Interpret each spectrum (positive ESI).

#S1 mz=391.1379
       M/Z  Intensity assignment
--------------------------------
    57.070          3
   137.059          9  C8H9O2+
   149.023        100  C8H5O3+
   153.055         10  C8H9O3+
   187.076          8 C12H11O2+
   203.070          7 C12H11O3+
   215.070          3
   219.066          3
   265.086          7 C17H13O3+
   281.081          7 C17H13O4+
   293.080         20 C18H13O4+ (C2H10O4 lost)
   295.097          8 C18H15O4+ (C2H8O4 lost)
   313.107          7 C18H17O5+ (C2H6O3 lost)
   325.106         10 C19H17O5+ (CH6O3 lost)
Call: Best ion formula, uncertain: C20H23O8+. (p = 0.54). It comes off at 7.2 min.

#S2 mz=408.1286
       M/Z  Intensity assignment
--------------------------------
    97.028         89  C5H5O2+
   108.044         60  C6H6NO+
   126.055        100 C6H8NO2+
   132.080          7  C9H10N+
   137.059          6  C8H9O2+
   151.039         30  C8H7O3+
   165.054          7  C9H9O3+
   181.049          7  C9H9O4+
   191.070          6 C11H11O3+
   203.070          9 C12H11O3+
   219.065          5 C12H11O4+
   247.060         16 C13H11O5+
   277.085          8 C18H13O3+
   295.098         13 C18H15O4+
Call: Best ion formula, uncertain: C19H22NO9+. (p = 0.57). It comes off at 7.2 min.

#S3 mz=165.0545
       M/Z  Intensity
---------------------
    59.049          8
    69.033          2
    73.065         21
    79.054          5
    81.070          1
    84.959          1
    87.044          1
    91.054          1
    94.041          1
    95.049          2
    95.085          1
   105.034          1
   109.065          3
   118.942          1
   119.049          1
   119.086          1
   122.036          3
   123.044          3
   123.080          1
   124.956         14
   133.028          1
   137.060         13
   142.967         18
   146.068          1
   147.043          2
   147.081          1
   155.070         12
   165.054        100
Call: Best ion formula, uncertain: C9H9O3+. It comes off at 7.2 min.

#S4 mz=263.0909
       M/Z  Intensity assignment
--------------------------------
    72.081         10
    74.060          4
   107.049         13   C7H7O+
   136.075         44
   145.064          4  C10H9O+
   157.097          3
   165.056          3
   168.033          5
   175.076          3
   177.039          4
   186.045          5
   190.122         10
   201.049         11
   205.085          4 C12H13O3+ (C2H2O2 lost)
   207.065          3
   210.054          5
   218.057         16
   218.118          3
   233.080        100 C13H13O4+ (CH2O lost)
   234.084          3
   235.144          5
Call: Best ion formula, uncertain: C14H15O5+. The call may need more than this one scan. (p = 0.68). It comes off at 7.2 min.

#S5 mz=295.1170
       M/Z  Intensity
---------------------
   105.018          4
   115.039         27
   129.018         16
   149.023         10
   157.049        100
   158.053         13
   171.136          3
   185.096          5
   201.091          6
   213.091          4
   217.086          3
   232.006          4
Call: Ranked ion formulas (unconfirmed): C15H19O6+ (80% of fragment height). The first would be C15H18O6 as [M+H]+. Assuming C15H19O6+: assigned ions: 201.091 C13H13O2+, 185.096 C13H13O+, 157.049 C7H9O4+, 149.023 C8H5O3+, 129.018 C5H5O4+, 115.039 C5H7O3+. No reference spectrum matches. It comes off at 7.3 min.

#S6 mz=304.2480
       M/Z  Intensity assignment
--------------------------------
    69.070        100    C5H9+
    75.026          7
   111.117         87   C8H15+
   113.964         16
   137.059         42  C8H9O2+
   144.924          4
   163.039          4
   171.099          5
   174.986          4
   175.175          5
   183.007          4
   191.824          4
   196.975         31
   199.169          5 C12H23O2+
   219.991          9
   235.869          6
   242.232          6
   286.220         47
   290.236          6
Call: Likely 2,2,4-Trimethyl-1,3-pentadienol diisobutyrate, CC(C)C(=O)OCC(C)(C)C(OC(=O)C(C)C)C(C)C (C16H30O4, [M+NH4]+). This scan alone may not settle the call. (p = 0.82). It comes off at 7.3 min.
Possible structures for C16H30O4 [M+NH4]+ (probability): 2,2,4-Trimethyl-1,3-pentadienol diisobutyrate, CC(C)C(=O)OCC(C)(C)C(OC(=O)C(C)C)C(C)C: 0.82; none of these: 0.18

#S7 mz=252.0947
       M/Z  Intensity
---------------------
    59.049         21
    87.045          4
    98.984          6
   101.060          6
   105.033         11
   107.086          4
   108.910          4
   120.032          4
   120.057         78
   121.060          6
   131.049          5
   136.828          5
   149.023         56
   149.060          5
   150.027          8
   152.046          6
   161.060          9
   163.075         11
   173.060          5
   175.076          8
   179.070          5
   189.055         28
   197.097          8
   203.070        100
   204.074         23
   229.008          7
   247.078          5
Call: Best ion formula, uncertain: C13H15O5+. The selected precursor is its M+1 isotope peak. (p = 0.56). It comes off at 7.4 min.

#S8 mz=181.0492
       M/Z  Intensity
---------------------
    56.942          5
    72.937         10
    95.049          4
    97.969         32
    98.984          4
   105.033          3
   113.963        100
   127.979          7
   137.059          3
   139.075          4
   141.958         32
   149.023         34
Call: Composition C9H9O4+; not identified further. This scan alone may not settle the call. Some main peaks are unassigned, so the spectrum may be mixed. It comes off at 7.4 min.

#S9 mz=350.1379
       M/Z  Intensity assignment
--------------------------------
   108.045         13  C6H6NO+
   109.052          7
   110.060          7  C6H8NO+
   117.988          6
   136.040          8 C7H6NO2+
   149.023        100  C8H5O3+
   150.026          7
   187.076          7 C12H11O2+
   193.965          9
   197.096          7 C14H13O+
   205.085         50 C12H13O3+
   225.091         13 C15H13O2+
   249.078         29
   286.123         15 C20H16NO+ (CH2O2 + H2O lost)
   289.693          7
   304.133         54 C20H18NO2+ (CH2O2 lost)
   314.116         15 C21H16NO2+ (2 H2O lost)
   332.127         64 C21H18NO3+ (H2O lost)
Call: Best ion formula, uncertain: C21H20NO4+. (p = 0.73). It comes off at 7.4 min.

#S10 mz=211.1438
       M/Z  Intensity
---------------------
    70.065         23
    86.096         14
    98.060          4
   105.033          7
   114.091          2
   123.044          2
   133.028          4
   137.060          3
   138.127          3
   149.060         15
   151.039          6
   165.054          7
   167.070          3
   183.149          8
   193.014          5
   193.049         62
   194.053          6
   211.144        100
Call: Composition C11H19N2O2+; not identified further. It comes off at 7.4 min.

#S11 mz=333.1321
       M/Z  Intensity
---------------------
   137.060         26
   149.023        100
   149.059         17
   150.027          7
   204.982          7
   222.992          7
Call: Ranked ion formulas (unconfirmed): C18H21O6+ (69% of fragment height). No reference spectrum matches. It comes off at 7.4 min.

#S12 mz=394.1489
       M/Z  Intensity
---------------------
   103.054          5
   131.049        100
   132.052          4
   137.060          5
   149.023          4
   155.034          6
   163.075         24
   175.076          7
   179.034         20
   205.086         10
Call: Ranked ion formulas (unconfirmed): C19H24NO8+ (93% of fragment height). The first would be C19H20O8 as [M+NH4]+. Assuming C19H24NO8+: peaks explained: 205.086 C12H13O3+, 179.034 C9H7O4+, 175.076 C11H11O2+, 163.075 C10H11O2+, 155.034 C7H7O4+, 137.060 C8H9O2+, 131.049 C9H7O+, 103.054 C8H7+. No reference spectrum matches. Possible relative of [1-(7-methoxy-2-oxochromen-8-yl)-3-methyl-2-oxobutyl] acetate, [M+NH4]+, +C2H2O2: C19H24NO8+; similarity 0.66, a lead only. It comes off at 7.4 min.

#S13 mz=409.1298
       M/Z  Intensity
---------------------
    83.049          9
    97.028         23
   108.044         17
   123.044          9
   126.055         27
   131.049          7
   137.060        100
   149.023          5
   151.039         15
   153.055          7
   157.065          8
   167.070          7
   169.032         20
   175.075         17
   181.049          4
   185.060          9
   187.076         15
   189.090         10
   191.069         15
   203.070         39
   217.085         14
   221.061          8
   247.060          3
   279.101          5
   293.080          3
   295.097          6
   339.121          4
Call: Ranked ion formulas (unconfirmed): C15H25N2O9S+ (100% of fragment height). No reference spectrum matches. It comes off at 7.5 min.

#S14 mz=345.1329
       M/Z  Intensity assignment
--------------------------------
    75.026         42
    98.984          3
   113.964         11
   117.073          7
   123.044          7  C7H7O2+
   137.060        100  C8H9O2+
   138.063          7
   149.024          7  C8H5O3+
   165.054         38  C9H9O3+
   175.076          4
   187.076          4
   191.070          8 C11H11O3+
   194.975          4
   196.974         17
   206.971          3
   217.990          8
   219.990         25
   220.953          3
   230.211          3
   249.090          3
   267.102          7 C17H15O3+ (C2H6O3 lost)
   286.220         27
   304.230         11
Call: C19H21O6+; most likely C19H20O6 as [M+H]+. No structure assigned. (p = 0.74). It comes off at 7.5 min.

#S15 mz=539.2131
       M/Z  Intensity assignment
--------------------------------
    79.907          3
   137.060        100  C8H9O2+
   138.062          4
   139.896          3
   151.040         16  C8H7O3+
   175.075         24 C11H11O2+
   177.055          4 C10H9O3+
   178.911          3
   187.076         59 C12H11O2+
   189.091         32 C12H13O2+
   217.085         27 C13H13O3+
   219.102          5 C13H15O3+
   222.992          5 C2H7O12+
   244.266          4
   247.073          4
   263.107          8 C18H15O2+
   279.102          5 C18H15O3+
   291.102         23 C19H15O3+
   311.129         26 C19H19O4+
   323.128         30
   341.139          7 C20H21O5+
   396.792          4
   434.973          3
   471.329          3
Call: C26H35O12+; most likely C26H34O12 as [M+H]+. No structure assigned. Likely class: Lignan glycosides. (p = 0.90). It comes off at 7.5 min.

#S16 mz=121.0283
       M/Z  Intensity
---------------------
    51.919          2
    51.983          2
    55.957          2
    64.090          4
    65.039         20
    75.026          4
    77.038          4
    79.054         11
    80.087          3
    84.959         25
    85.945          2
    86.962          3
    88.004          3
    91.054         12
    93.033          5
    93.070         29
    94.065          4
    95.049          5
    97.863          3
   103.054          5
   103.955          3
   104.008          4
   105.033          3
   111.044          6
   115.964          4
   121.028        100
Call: Composition C7H5O2+; not identified further. It comes off at 7.6 min.

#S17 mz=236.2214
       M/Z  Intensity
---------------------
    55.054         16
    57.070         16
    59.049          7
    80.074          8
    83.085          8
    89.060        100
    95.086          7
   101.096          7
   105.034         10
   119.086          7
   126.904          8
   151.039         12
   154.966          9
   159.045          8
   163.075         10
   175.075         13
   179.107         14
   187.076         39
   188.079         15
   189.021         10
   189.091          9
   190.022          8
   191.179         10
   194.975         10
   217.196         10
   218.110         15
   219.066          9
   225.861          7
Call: Best ion formula, uncertain: C12H30NO3+. The call may need more than this one scan. It comes off at 7.6 min.

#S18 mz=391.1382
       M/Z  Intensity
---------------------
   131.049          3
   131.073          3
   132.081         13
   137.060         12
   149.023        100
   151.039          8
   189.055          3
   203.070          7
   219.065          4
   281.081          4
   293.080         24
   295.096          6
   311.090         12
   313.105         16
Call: Small ions: 132.081 C9H10N+. No formula scored well. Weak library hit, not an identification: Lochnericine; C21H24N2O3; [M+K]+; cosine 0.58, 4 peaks. It comes off at 7.6 min.

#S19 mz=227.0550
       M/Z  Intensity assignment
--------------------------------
    96.961          7
    99.969          6
   125.096          5
   128.950          7
   140.047          7
   145.929         16
   149.023          7 C8H5O3+ (C2H6O3 lost)
   149.059          4
   155.070          7 C8H11O3+ (C2O3 lost)
   163.940         14
   167.070         10
   167.996          7
   177.002         13
   177.055          3
   181.049         12 C9H9O4+ (CH2O2 lost)
   186.007         12
   195.013          3
   209.044        100 C10H9O5+ (H2O lost)
   209.079          4
   210.047          6
Call: C10H11O6+; most likely C10H10O6 as [M+H]+. No structure assigned. (p = 0.89). It comes off at 7.6 min.

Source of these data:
Organisms in the study include: Bacteria, Fungi
Acquired on: Q Exactive Plus
Run details: method: reverse phase LC-MS/MS, Q Exactive Plus; extract: 50% methanol soak; material: wood shavings extract
Study: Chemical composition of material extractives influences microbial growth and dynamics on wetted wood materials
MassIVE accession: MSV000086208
